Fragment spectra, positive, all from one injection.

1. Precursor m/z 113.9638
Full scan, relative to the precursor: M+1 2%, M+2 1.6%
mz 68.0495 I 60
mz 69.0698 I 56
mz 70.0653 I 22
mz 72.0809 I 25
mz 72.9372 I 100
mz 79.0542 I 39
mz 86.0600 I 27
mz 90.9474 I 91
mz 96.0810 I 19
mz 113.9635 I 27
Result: Probably not a sample metabolite as such: iron adduct ion, FeC2H4NO+. Estimated probability 0.97. Observed at 316 s. CE 57.

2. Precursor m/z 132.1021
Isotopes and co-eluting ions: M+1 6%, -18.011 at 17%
mz 69.0700 I 5 annotation C5H9+
mz 86.0965 I 100 annotation C5H12N+
mz 90.9034 I 46
mz 108.9139 I 4
mz 132.1024 I 5 annotation C6H14NO2+ (precursor)
Result: Tentatively Leucine, CC(C)CC(N)C(=O)O or a related isomer (C6H13NO2, [M+H]+). Class: Carboxylic acids and derivatives. Estimated probability 0.55. Observed at 317 s. CE 57.
Candidates for C6H13NO2 [M+H]+, with the chance of each: Leucine, CC(C)CC(N)C(=O)O (0.55); Isoleucine, CCC(C)C(N)C(=O)O (0.10); other (0.35)

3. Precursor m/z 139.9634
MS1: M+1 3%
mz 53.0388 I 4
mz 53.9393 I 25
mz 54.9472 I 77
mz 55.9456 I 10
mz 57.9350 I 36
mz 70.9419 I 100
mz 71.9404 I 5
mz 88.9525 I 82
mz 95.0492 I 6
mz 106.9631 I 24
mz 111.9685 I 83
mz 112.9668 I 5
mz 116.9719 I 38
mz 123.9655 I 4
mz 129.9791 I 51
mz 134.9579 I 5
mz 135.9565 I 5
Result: Reads as inorganic or metal-containing ion. Estimated probability 0.80. Observed at 317 s. CE 57.

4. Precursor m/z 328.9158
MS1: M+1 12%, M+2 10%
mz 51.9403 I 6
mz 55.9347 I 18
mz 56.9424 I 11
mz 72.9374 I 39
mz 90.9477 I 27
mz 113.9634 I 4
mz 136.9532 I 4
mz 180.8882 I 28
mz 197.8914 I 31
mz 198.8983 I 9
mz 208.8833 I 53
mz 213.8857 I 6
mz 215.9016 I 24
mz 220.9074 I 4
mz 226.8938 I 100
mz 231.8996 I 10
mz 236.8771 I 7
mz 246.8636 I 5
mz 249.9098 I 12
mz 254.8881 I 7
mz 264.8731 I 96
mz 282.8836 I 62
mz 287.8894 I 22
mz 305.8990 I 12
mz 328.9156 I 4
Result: Reads as inorganic or metal-containing ion. Estimated probability 0.80. Observed at 317 s. CE 57.

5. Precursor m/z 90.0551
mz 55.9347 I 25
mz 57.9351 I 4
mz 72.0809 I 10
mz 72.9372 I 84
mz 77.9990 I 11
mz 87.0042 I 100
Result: Composition C3H8NO2+; not identified further. Much of the strong signal is not assigned to this ion. The spectrum may be mixed. Observed at 318 s. CE 57.

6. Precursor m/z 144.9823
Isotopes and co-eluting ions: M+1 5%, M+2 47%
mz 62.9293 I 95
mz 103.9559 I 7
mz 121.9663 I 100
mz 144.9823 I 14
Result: Reads as inorganic or metal-containing ion. Estimated probability 0.80. Observed at 318 s. CE 57.

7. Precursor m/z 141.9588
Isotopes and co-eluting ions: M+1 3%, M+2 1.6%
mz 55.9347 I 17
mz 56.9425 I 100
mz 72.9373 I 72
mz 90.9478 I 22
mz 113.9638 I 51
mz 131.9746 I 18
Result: Reads as inorganic or metal-containing ion. Estimated probability 0.80. Observed at 318 s. CE 57.

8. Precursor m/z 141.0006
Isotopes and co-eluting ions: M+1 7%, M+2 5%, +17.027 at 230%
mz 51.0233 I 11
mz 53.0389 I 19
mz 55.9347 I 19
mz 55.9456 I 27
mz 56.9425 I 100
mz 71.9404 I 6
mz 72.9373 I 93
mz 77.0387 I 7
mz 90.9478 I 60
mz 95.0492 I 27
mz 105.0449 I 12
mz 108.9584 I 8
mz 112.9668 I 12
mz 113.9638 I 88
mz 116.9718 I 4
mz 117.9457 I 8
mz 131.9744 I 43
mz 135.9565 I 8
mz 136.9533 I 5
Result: Reads as inorganic or metal-containing ion. Estimated probability 0.80. Observed at 318 s. CE 57.

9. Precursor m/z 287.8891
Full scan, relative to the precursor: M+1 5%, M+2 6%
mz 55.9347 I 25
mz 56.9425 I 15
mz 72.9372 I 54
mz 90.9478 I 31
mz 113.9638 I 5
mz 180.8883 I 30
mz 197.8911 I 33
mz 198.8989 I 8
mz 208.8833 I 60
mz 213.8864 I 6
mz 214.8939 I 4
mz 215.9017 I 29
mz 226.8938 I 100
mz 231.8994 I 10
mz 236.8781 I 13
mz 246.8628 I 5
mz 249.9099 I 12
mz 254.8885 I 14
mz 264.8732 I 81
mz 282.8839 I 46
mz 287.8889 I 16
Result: Reads as inorganic or metal-containing ion. Estimated probability 0.80. Observed at 318 s. CE 57.

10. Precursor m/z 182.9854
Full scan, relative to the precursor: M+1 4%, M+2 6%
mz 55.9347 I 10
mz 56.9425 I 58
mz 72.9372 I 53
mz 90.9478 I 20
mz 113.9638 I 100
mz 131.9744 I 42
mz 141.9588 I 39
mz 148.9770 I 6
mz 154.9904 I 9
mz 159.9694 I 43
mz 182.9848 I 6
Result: Reads as inorganic or metal-containing ion. Estimated probability 0.80. Observed at 319 s. CE 57.

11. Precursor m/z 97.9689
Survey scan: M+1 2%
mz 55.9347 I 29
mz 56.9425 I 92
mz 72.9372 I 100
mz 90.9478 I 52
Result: Reads as inorganic or metal-containing ion. Estimated probability 0.80. Observed at 319 s. CE 57.

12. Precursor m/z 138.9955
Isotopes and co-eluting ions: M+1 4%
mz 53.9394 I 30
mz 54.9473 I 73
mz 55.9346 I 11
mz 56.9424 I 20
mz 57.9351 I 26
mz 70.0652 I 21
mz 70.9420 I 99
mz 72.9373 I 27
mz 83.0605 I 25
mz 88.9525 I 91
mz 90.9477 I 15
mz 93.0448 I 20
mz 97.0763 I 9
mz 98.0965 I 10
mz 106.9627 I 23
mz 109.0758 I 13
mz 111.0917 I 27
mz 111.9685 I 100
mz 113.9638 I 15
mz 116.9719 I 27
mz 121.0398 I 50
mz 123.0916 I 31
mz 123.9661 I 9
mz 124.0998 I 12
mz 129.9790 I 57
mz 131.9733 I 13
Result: Reads as inorganic or metal-containing ion. Estimated probability 0.80. Observed at 319 s. CE 57.

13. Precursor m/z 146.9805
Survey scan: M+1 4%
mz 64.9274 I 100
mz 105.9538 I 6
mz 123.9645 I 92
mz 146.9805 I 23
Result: Reads as inorganic or metal-containing ion. Estimated probability 0.80. Observed at 319 s. CE 57.

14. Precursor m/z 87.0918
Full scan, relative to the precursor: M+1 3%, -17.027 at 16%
mz 59.0607 I 4 annotation C2H7N2+
mz 70.0653 I 44 annotation C4H8N+
mz 87.0918 I 100 annotation C4H11N2+ (precursor)
Result: Ion C4H11N2+, likely [M+H]+ of C4H10N2; structure open. Estimated probability 0.75. Observed at 319 s. CE 57.

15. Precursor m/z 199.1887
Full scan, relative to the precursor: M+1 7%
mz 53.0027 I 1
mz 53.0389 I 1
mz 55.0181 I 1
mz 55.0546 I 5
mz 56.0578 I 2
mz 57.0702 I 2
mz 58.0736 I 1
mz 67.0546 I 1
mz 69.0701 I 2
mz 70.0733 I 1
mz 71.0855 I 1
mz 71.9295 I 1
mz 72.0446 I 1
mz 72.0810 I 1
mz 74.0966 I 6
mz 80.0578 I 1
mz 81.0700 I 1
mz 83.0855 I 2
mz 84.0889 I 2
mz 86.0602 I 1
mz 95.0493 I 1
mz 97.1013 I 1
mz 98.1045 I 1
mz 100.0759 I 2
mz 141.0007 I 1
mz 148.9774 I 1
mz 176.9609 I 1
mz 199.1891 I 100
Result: Small ions: 74.0966 C4H12N+. No confident formula. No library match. Observed at 320 s. CE 57.

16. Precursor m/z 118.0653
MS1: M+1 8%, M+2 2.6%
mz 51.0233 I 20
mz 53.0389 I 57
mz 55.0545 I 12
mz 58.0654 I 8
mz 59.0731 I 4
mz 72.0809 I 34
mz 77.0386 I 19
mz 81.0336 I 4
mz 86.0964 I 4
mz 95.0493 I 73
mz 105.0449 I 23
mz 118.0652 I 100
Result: Composition C8H8N+; not identified further. Observed at 320 s. CE 57.

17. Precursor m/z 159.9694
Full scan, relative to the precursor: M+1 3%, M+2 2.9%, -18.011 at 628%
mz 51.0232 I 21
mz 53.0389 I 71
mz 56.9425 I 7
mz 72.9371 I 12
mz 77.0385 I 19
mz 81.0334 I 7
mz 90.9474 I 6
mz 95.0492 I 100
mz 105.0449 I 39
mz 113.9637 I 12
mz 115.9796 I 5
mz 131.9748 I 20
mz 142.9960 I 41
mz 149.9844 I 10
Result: Precursor loses CO to 131.9748, CH2O2 to 113.9637. No confident formula. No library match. Observed at 320 s. CE 57.

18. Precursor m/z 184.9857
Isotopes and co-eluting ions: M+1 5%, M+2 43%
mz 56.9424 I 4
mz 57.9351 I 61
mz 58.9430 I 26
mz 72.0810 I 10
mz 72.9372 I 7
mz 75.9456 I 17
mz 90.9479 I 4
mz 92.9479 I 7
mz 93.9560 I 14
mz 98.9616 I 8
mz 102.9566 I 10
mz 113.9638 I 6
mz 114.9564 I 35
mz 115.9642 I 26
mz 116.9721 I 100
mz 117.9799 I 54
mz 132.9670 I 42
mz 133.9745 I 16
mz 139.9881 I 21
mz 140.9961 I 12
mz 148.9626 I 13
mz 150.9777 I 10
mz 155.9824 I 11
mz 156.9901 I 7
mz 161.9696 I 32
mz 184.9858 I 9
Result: Reads as inorganic or metal-containing ion. Estimated probability 0.80. Observed at 320 s. CE 57.

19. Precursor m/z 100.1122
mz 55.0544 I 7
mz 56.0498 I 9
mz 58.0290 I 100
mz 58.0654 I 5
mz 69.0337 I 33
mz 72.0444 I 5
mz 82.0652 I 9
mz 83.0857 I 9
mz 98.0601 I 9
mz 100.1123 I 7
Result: Composition C6H14N+; not identified further. The spectrum may be mixed. Observed at 321 s. CE 57.

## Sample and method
Study organism: Eggerthella lenta
MS platform: Thermo Q Exactive HF hybrid Orbitrap
Sample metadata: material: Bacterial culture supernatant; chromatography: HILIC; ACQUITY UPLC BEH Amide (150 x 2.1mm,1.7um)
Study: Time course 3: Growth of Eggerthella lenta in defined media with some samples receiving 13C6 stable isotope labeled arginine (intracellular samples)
